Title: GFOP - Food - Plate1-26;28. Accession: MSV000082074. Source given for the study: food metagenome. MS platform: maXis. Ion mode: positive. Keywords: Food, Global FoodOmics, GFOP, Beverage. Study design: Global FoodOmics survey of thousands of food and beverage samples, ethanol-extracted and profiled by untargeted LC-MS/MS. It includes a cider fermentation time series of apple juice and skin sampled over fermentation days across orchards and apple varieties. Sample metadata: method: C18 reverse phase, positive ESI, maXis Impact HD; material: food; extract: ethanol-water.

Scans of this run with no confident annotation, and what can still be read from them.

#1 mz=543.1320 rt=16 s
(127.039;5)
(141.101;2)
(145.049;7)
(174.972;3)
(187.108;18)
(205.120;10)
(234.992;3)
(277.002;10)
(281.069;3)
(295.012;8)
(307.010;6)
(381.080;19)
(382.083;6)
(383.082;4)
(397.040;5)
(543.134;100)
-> Composition C21H28NaO15+; not identified further. A better scan would help confirm this.

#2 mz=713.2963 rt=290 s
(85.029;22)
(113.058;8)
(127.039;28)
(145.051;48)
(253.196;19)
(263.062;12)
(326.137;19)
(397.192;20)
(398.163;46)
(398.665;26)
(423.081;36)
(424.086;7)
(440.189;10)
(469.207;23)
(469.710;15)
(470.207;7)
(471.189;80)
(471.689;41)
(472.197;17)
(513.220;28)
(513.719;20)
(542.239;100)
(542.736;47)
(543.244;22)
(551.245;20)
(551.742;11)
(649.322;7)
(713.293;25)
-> Neutral losses: C6H10O5 to 551.245. By mass alone: 85.029 C4H5O2+.

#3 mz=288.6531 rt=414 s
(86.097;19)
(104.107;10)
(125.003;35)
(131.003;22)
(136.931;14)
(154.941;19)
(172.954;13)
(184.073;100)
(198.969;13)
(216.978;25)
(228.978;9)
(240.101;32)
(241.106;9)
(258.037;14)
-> Reads as inorganic or metal-containing ion. A better scan would help confirm this. Confidence 0.78.

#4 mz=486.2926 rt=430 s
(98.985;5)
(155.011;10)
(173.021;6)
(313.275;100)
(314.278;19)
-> Tentatively the lipid LPG 16:0 (C22H45O9P, [M+H]+). The selected precursor is its M+1 isotope peak. Confidence 0.60.

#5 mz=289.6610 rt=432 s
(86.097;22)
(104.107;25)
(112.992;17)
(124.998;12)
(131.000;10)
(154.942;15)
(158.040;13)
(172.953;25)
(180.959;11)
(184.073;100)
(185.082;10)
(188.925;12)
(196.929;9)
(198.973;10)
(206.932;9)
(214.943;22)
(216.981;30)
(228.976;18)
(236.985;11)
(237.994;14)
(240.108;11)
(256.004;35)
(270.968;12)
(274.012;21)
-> By mass alone: 86.097 C5H12N+.

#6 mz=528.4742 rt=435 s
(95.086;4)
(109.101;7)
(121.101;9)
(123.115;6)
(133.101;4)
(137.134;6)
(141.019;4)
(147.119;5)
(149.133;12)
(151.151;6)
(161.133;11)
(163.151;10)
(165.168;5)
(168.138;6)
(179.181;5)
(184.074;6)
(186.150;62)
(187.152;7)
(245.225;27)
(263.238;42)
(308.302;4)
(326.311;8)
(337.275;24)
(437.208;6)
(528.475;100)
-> By mass alone: 161.133 C12H17+, 149.133 C11H17+, 141.019 C6H5O4+, 137.134 C10H17+, 133.101 C10H13+, 109.101 C8H13+, 95.086 C7H11+.

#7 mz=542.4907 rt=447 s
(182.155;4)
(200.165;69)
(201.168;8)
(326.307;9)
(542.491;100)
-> Tentative composition C31H64N3O4+. Confidence 0.58.
Fragment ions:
- 182.155: C11H20NO+
- 200.165: C11H22NO2+
- 326.307: C20H40NO2+
- 542.491: precursor

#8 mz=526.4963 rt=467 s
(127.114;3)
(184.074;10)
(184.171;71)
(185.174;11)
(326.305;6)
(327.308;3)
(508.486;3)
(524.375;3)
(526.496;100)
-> Tentative composition C31H64N3O3+. A better scan would help confirm this. Confidence 0.69.
Fragment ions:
- 184.171: C11H22NO+
- 508.486: C31H62N3O2+ (loss of H2O)
- 526.496: precursor
